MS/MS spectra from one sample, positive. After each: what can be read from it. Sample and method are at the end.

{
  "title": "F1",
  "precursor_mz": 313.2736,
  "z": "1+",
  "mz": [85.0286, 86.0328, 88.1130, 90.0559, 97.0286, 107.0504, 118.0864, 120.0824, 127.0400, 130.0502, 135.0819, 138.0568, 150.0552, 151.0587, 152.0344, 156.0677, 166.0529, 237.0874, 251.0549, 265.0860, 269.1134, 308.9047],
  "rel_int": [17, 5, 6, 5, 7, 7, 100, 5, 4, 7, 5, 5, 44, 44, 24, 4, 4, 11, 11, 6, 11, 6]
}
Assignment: Fragments with one fitting formula: 97.0286 C5H5O2+, 88.1130 C5H14N+, 85.0286 C4H5O2+. No formula scored well. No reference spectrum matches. It comes off at 0.5 min.

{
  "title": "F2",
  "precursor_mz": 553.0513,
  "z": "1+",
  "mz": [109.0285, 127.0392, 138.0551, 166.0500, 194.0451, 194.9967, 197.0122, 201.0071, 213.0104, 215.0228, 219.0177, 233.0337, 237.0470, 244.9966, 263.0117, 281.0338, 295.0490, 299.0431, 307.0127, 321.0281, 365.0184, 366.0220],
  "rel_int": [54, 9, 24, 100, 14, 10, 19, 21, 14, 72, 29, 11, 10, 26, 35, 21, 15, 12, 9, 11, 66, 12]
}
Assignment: Fragments with one fitting formula: 127.0392 C6H7O3+. No formula scored well. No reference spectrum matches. It comes off at 0.7 min.

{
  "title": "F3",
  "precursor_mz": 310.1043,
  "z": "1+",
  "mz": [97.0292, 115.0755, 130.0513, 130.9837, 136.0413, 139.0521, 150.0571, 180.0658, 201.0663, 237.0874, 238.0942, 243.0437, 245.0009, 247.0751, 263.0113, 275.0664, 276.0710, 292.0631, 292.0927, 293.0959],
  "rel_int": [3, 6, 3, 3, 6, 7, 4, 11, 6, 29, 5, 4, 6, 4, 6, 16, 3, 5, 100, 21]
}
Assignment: Mass differences fit H2O + NH3 to 275.0664. Fragments with one fitting formula: 115.0755 C6H11O2+. Ranked ion formulas (unconfirmed): C13H16N3O6+ (53% of fragment height). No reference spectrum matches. It comes off at 0.7 min.

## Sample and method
Source: Zea mays
Acquired on: Q-Exactive
Preparation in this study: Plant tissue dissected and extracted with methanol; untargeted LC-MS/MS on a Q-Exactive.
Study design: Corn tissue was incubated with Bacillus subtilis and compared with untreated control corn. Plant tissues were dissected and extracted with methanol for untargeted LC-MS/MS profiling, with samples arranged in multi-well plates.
Treatment: untreated control
Material: corn plant tissue
Extract: methanol
Study: Corn-Bacillus Interaction V
Accession: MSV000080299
